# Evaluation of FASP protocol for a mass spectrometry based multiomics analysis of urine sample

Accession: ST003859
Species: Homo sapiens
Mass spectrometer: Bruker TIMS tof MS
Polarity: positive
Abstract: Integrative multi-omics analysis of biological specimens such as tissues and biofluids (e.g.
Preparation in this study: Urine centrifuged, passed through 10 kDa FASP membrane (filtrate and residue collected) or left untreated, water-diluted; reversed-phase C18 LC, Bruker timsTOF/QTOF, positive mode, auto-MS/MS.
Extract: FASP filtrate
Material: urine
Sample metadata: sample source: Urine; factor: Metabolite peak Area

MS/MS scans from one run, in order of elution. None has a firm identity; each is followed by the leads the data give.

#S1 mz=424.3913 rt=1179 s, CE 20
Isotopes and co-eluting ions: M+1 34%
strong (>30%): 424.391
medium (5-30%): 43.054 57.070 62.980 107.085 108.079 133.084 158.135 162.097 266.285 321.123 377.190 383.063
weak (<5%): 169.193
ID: Low-mass fragments fit 169.193 C12H25+, 57.070 C4H9+, 43.054 C3H7+.

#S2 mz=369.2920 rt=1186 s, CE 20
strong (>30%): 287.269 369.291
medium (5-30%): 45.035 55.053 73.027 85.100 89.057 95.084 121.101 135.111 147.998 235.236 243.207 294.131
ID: Low-mass fragments fit 121.101 C9H13+, 85.100 C6H13+, 73.027 C3H5O2+, 55.053 C4H7+, 45.035 C2H5O+. The spectrum may be mixed.

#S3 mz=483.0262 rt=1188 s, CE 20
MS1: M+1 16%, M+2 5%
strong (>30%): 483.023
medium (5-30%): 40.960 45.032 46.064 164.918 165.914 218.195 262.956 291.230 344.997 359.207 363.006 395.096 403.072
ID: Precursor loses SO3 to 403.072. Low-mass fragments fit 46.064 C2H8N+, 45.032 C2H5O+.

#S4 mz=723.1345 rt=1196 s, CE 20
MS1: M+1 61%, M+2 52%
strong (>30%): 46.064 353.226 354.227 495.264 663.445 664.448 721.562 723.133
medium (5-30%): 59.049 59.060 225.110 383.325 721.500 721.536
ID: Low-mass fragments fit 59.060 C2H7N2+, 59.049 C3H7O+, 46.064 C2H8N+.

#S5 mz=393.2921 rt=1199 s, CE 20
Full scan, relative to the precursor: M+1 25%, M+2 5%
strong (>30%): 149.021 393.291 [precursor]
medium (5-30%): 40.961 41.038 [C3H5+] 43.054 [C3H7+] 57.069 [C4H9+] 150.024 281.171 [C14H26NaO4+]
weak (<5%): 46.063 59.989 94.035 193.975
ID: Tentatively Di(2-ethylhexyl) adipate, CCCCC(CC)COC(=O)CCCCC(=O)OCC(CC)CCCC or a related isomer (C22H42O4, [M+Na]+). Likely class: Fatty Acyls. A better scan would help confirm this.
Ranked candidates for C22H42O4 [M+Na]+: 0.36 Di(2-ethylhexyl) adipate, CCCCC(CC)COC(=O)CCCCC(=O)OCC(CC)CCCC; 0.06 Dioctyl adipate, CCCCCCCCOC(=O)CCCCC(=O)OCCCCCCCC; 0.04 bis(6-methylheptyl) hexanedioate, CC(C)CCCCCOC(=O)CCCCC(=O)OCCCCCC(C)C; 0.54 not listed

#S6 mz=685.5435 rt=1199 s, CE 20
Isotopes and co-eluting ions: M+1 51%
strong (>30%): 317.204 [C18H30NaO3+] 685.543 [precursor]
medium (5-30%): 318.208
weak (<5%): 161.131 319.215
ID: Likely the lipid CE 18:3;O (C45H74O3, [M+Na]+).

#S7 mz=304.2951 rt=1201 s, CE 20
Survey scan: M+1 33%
strong (>30%): 58.065 [C3H8N+] 91.053 [C7H7+] 304.295 [precursor]
medium (5-30%): 63.020 85.996 212.237 [C14H30N+ (loss of C7H8)] 218.105 300.859
ID: Tentatively Benzododecinium, CCCCCCCCCCCC[N+](C)(C)Cc1ccccc1 or a related isomer (C21H38N, [M]+). Likely class: Benzene and substituted derivatives.
Ranked candidates for C21H38N [M]+: 0.62 Benzododecinium, CCCCCCCCCCCC[N+](C)(C)Cc1ccccc1; 0.38 not listed

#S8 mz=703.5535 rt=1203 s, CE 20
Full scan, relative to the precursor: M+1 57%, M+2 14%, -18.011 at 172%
strong (>30%): 335.214 [C18H32NaO4+] 701.539 703.553 [precursor]
medium (5-30%): 333.199 [C18H30NaO4+] 334.203 336.217 371.097
weak (<5%): 266.995 281.047 317.203 356.066
ID: C45H76NaO4+; most likely C45H76O4 as [M+Na]+. No structure assigned. A better scan would help confirm this.

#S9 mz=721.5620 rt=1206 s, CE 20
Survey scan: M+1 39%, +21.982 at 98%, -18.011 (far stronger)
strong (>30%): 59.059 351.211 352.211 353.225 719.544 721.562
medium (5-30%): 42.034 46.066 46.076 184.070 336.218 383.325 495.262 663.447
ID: Low-mass fragments fit 59.059 C2H7N2+, 46.066 C2H8N+, 42.034 C2H4N+.

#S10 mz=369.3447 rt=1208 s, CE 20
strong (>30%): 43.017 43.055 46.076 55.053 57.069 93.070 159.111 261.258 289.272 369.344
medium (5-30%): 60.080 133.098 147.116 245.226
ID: Ranked ion formulas (unconfirmed): C22H45N2O2+, score 0.57. The first would be C22H44N2O2 as [M+H]+. Assuming C22H45N2O2+: fragments: 261.258 C19H33+, 159.111 C7H15N2O2+, 147.116 C11H15+, 133.098 C5H13N2O2+, 93.070 C7H9+, 60.080 C3H10N+, 57.069 C4H9+, 55.053 C4H7+, 43.055 C3H7+, 43.017 C2H3O+. The spectrum may be mixed.

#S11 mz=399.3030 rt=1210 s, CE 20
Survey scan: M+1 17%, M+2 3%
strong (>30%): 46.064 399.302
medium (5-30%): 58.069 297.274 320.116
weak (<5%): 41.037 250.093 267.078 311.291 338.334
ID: Low-mass fragments fit 46.064 C2H8N+, 41.037 C3H5+.

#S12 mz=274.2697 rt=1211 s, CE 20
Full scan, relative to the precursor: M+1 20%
strong (>30%): 274.270 [precursor]
medium (5-30%): 41.037 [C3H5+] 42.034 [C2H4N+] 43.053 [C3H7+] 44.049 [C2H6N+] 45.032 [C2H5O+] 57.068 [C4H9+] 70.063 [C4H8N+] 88.076 [C4H10NO+] 106.084 [C4H12NO2+] 256.264 [C16H34NO+ (loss of H2O)]
weak (<5%): 181.003 230.070 256.308
ID: C16H36NO2+; most likely C16H35NO2 as [M+H]+. No structure assigned.

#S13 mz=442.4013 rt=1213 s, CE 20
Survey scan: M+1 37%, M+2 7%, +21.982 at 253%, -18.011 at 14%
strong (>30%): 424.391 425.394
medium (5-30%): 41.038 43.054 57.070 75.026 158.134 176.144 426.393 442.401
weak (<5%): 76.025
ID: Precursor loses H2O to 424.391. Low-mass fragments fit 57.070 C4H9+, 43.054 C3H7+, 41.038 C3H5+.

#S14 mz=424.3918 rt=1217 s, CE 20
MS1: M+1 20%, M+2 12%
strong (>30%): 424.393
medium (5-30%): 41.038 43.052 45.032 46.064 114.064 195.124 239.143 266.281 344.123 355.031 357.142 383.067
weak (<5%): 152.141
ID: Low-mass fragments fit 46.064 C2H8N+, 45.032 C2H5O+, 43.052 C3H7+, 41.038 C3H5+.

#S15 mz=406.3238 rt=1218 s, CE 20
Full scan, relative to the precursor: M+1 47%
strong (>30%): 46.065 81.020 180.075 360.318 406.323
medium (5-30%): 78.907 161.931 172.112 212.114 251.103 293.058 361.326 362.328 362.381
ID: Precursor loses CH2O2 to 360.318. Ranked ion formulas (unconfirmed): C20H44N3O5+, score 0.56. The first would be C20H43N3O5 as [M+H]+. Assuming C20H44N3O5+: peaks explained: 360.318 C19H42N3O3+, 172.112 C12H14N+, 81.020 CH5O4+, 46.065 C2H8N+.

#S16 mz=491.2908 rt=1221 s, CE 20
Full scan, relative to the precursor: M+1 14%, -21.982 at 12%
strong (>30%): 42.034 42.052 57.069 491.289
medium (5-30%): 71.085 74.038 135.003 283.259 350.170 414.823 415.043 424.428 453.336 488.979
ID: Low-mass fragments fit 71.085 C5H11+, 57.069 C4H9+, 42.034 C2H4N+.

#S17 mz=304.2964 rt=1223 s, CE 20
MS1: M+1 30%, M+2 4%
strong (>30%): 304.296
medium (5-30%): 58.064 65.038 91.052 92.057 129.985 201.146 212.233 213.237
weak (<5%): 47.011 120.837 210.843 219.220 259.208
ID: Composition C21H38N+; not identified further.

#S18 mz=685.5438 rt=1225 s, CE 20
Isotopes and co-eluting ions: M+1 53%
strong (>30%): 317.204 [C18H30NaO3+] 685.544 [precursor]
medium (5-30%): 318.207
ID: C45H74NaO3+; most likely C45H74O3 as [M+Na]+. No structure assigned. Likely class: Steroids and steroid derivatives.

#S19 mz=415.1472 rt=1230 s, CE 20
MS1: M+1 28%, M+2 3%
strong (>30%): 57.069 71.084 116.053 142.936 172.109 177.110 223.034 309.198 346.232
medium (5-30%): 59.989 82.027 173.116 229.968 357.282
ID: Low-mass fragments fit 71.084 C5H11+, 57.069 C4H9+.

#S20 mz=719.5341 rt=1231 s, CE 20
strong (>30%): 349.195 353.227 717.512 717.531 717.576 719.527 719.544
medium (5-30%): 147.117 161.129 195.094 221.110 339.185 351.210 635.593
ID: Unknown. The spectrum may be mixed.

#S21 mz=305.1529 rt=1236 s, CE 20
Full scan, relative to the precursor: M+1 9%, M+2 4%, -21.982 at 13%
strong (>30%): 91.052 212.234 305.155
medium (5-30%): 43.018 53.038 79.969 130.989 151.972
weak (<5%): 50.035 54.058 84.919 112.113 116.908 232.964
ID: Low-mass fragments fit 112.113 C7H14N+, 43.018 C2H3O+.

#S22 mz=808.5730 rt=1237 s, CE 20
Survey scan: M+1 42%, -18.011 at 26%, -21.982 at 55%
strong (>30%): 146.979 806.551 808.571 [precursor]
medium (5-30%): 60.044 [C2H6NO+] 71.085 [C5H11+] 123.114 144.074 158.089 184.071 339.283 625.510 626.515 748.494 749.495
ID: Tentative composition C44H84NNaO8P+. This ion alone may not settle the call.

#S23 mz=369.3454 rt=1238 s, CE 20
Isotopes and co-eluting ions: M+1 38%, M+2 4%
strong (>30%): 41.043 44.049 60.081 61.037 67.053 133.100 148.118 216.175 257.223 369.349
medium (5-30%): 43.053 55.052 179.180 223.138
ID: Composition C27H45+; not identified further. A better scan would help confirm this.

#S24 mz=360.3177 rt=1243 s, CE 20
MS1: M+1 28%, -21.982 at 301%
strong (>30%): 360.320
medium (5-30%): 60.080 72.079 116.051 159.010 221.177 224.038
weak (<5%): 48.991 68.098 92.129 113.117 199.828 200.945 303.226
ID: Composition C22H43NNaO+; not identified further. This ion alone may not settle the call.

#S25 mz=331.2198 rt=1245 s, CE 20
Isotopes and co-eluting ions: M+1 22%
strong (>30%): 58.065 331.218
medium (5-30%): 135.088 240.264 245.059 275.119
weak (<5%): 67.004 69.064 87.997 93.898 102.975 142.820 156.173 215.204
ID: Low-mass fragments fit 156.173 C10H22N+, 58.065 C3H8N+.

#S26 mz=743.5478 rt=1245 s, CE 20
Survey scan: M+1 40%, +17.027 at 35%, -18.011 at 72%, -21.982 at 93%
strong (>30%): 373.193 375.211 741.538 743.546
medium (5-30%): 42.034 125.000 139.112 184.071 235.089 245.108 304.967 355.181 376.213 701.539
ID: Low-mass fragments fit 42.034 C2H4N+.

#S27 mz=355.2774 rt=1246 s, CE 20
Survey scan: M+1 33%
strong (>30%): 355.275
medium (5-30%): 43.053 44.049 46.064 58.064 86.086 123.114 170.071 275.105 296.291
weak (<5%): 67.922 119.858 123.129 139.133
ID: Low-mass fragments fit 58.064 C3H8N+, 46.064 C2H8N+, 44.049 C2H6N+, 43.053 C3H7+. Ranked ion formulas (unconfirmed): C20H39N2OS+, score 0.09.

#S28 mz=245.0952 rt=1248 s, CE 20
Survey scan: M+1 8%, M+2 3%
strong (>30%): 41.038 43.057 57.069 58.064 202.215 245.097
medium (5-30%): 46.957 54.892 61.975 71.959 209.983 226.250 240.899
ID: Low-mass fragments fit 58.064 C3H8N+, 57.069 C4H9+, 41.038 C3H5+.

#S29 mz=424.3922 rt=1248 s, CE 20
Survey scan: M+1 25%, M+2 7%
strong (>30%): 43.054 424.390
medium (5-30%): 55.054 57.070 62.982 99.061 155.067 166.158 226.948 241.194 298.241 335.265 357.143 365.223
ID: Low-mass fragments fit 57.070 C4H9+, 55.054 C4H7+, 43.054 C3H7+.
